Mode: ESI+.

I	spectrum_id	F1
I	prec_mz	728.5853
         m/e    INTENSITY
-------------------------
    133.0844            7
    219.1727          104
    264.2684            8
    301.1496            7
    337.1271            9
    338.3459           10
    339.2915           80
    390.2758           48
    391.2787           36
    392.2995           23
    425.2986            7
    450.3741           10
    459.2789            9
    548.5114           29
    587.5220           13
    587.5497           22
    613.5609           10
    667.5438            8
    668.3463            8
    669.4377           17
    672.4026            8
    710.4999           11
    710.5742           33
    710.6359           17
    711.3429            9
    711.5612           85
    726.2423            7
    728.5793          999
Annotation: Mass differences fit NH3 to 711.5612, H2O to 710.5742. RT = 252 s

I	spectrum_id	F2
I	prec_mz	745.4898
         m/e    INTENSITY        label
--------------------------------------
    163.1112           35   C11H15O+
    219.1740          857   C15H23O+
    672.3997           29
    728.4639          167 C44H62N3O6+ loss of NH3
    745.4908          999  precursor
Annotation: Tentatively CC(C)(C)c1cc(Cn2c(=O)n(Cc3cc(C(C)(C)C)c(O)c(C(C)(C)C)c3)c(=O)n(Cc3cc(C(C)(C)C)c(O)c(C(C)(C)C)c3)c2=O)ccc1O (C44H61N3O6, [M+NH4]+). RT = 254 s.
Candidates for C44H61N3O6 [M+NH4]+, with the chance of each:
  CC(C)(C)c1cc(Cn2c(=O)n(Cc3cc(C(C)(C)C)c(O)c(C(C)(C)C)c3)c(=O)n(Cc3cc(C(C)(C)C)c(O)c(C(C)(C)C)c3)c2=O)ccc1O 67%
  not listed 33%

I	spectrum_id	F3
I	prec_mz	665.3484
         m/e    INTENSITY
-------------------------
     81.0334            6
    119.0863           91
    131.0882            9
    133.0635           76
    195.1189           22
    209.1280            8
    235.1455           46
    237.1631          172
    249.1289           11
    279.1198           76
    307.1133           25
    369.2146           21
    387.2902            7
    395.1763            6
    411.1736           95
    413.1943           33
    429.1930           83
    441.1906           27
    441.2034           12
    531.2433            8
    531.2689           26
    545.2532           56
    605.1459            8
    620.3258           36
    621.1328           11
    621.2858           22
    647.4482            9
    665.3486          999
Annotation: Mass differences fit CH3NO to 620.3258. Low-mass fragments fit 119.0863 C9H11+. RT = 256 s

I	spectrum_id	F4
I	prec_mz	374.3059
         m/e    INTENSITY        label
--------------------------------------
     91.0539           52      C7H7+
     93.0704           43      C7H9+
    117.0690           69      C9H9+
    119.0851           78     C9H11+
    121.0988           69
    131.0843          113
    133.1010           82    C10H13+
    145.0997          101
    147.1148           63
    157.1016           44    C12H13+
    159.1163           91    C12H15+
    161.1300           70
    169.1000           61
    171.1151           71
    173.1328           72    C13H17+
    175.1105           51
    175.1488           46    C13H19+
    183.1148           41
    185.1310           40
    187.1465           64
    199.1458           43
    201.1623           42
    209.1332           44
    215.1775           43
    269.2249           53    C20H29+
    311.2367           79 C22H31O+ loss of C2H9NO
    357.2782          175 C24H37O2+ loss of NH3
    374.3046          999  precursor
Annotation: Best ion formula, uncertain: C24H40NO2+. RT = 259 s

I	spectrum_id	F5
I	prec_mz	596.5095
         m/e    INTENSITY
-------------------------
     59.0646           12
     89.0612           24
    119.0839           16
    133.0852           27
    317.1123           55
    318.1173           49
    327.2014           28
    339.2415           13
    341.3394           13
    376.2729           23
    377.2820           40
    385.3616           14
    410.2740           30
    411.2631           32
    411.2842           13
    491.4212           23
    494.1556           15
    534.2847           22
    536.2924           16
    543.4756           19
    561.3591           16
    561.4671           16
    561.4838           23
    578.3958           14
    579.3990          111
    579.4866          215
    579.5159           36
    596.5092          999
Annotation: Best ion formula, uncertain: C32H70NO8+. RT = 265 s

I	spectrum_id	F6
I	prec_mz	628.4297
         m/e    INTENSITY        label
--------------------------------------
    104.1069           15   C5H14NO+
    119.0844           18
    146.9811            5
    223.0579            5
    279.1595           14  C16H23O4+
    281.1422            7
    331.3015            5
    350.3422           34  C23H44NO+
    355.0621            6
    371.1028           17
    414.2702            5
    477.3558           10
    569.3605          213 C29H55NaO7P+ loss of C3H9N
    611.4319          140
    628.4340          999  precursor
Annotation: Probably LPC 24:1, C32H64NO7P, as [M+Na]+. RT = 268 s

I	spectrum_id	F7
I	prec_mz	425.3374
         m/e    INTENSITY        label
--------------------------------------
     88.0777           79
     88.1125          999    C5H14N+
    339.3595           26
    425.3400          968  precursor
Annotation: Best ion formula, uncertain: C24H45N2O4+. This ion alone may not settle the call. RT = 271 s

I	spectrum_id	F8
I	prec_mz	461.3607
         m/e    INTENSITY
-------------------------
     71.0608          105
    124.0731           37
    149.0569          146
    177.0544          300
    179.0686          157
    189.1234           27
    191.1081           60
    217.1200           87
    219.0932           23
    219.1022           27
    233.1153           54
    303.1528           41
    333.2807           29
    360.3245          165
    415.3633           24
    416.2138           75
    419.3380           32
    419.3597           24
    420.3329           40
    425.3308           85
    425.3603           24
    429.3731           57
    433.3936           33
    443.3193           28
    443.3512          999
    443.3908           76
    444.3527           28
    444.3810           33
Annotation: Mass differences fit H2O to 443.3512. Low-mass fragments fit 71.0608 C3H7N2+. Tentative formulas, best first: C27H50NaO4+ 0.18. RT = 272 s

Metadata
Organism: Mus musculus
Sample: treatment: high-fat diet; strain: C57BL/6; time: 16 weeks of age; material: sciatic nerve
Title: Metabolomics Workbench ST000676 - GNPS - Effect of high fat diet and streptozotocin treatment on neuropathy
